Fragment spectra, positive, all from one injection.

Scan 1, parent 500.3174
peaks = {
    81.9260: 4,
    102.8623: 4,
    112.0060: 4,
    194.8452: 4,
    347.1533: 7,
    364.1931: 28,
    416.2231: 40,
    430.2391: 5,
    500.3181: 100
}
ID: Candidate ion formulas, none certain: C33H42NO3+, score 0.17. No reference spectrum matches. RT 14.9 min.

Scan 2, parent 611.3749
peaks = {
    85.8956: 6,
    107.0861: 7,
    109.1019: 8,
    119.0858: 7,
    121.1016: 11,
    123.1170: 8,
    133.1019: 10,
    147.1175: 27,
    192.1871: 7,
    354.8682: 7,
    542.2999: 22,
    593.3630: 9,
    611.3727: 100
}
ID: Neutral losses: H2O to 593.3630. Low-mass fragments fit 147.1175 C11H15+, 133.1019 C10H13+, 123.1170 C9H15+, 121.1016 C9H13+, 119.0858 C9H11+, 109.1019 C8H13+, 107.0861 C8H11+. No confident formula. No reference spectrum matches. RT 15.1 min.

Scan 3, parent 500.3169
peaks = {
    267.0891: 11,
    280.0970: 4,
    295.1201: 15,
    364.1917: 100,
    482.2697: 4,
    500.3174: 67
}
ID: Candidate ion formulas, none certain: C33H42NO3+, score 0.53. The first would be C33H41NO3 as [M+H]+. If C33H42NO3+: fragment formulas: 364.1917 C23H26NO3+, 280.0970 C17H14NO3+. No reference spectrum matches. RT 14.6 min.

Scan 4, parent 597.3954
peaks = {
    119.0863: (6, "C9H11+"),
    121.1015: (9, "C9H13+"),
    133.1007: (7, "C10H13+"),
    147.1170: (7, "C11H15+"),
    257.0817: (8, "C15H13O4+"),
    259.0967: (33, "C15H15O4+"),
    268.8566: 6,
    283.0977: (7, "C17H15O4+"),
    393.2086: (6, "C25H29O4+"),
    461.2704: (23, "C30H37O4+"),
    510.1742: 6,
    560.7065: 8,
    595.2200: 6,
    597.3954: (100, "precursor")
}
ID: Tentative composition C40H53O4+. This scan alone may not settle the call. Estimated probability 0.68. RT 15.0 min.

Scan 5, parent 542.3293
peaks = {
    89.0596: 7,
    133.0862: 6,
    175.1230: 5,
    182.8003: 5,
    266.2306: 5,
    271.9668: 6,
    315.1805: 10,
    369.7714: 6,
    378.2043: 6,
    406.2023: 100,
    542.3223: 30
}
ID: Low-mass fragments fit 133.0862 C6H13O3+, 89.0596 C4H9O2+. No confident formula. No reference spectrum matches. RT 14.7 min.

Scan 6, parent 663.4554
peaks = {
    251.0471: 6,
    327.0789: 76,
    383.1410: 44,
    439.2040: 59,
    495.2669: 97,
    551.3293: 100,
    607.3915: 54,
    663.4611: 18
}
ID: Neutral losses: C4H8 to 607.3915. Candidate ion formulas, none certain: C42H64O4P+, score 0.15. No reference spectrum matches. RT 14.6 min.

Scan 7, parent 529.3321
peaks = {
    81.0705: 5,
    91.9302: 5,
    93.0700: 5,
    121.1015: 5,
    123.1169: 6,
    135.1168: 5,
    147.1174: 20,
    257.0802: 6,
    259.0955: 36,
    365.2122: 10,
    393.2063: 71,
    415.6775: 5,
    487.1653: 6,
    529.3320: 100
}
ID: Low-mass fragments fit 147.1174 C11H15+, 135.1168 C10H15+, 123.1169 C9H15+, 121.1015 C9H13+, 93.0700 C7H9+, 81.0705 C6H9+. Candidate ion formulas, none certain: C30H50NaO4S+, score 0.10. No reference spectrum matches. RT 14.7 min.

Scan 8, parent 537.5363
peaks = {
    281.2953: (22, "C18H37N2+"),
    282.2794: (100, "C18H36NO+"),
    282.3095: 5,
    299.3056: (28, "C18H39N2O+")
}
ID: [M+H]+ of C34H68N2O2; probably N-[2-(hexadecanoylamino)ethyl]hexadecanamide, CCCCCCCCCCCCCCCC(=O)NCCNC(=O)CCCCCCCCCCCCCCC or a near isomer. Likely class: Fatty Acyls. Estimated probability 0.73. RT 15.0 min.
Ranked candidates for C34H68N2O2 [M+H]+: N-[2-(hexadecanoylamino)ethyl]hexadecanamide, CCCCCCCCCCCCCCCC(=O)NCCNC(=O)CCCCCCCCCCCCCCC (0.73); 2-hexyl-N-[2-(2-hexyldecanoylamino)ethyl]decanamide, CCCCCCCCC(CCCCCC)C(=O)NCCNC(=O)C(CCCCCC)CCCCCCCC (0.04); not listed (0.23)

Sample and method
Study organism: Solanum lycopersicum
Mass spectrometer: Q Exactive
This injection: material: soil; extract: methanol-water (1:1); method: Scherzo column, positive ESI, Q Exactive
Data set: Tomato Endophyte Positive Mode
Keywords: Tomato, Endophyte
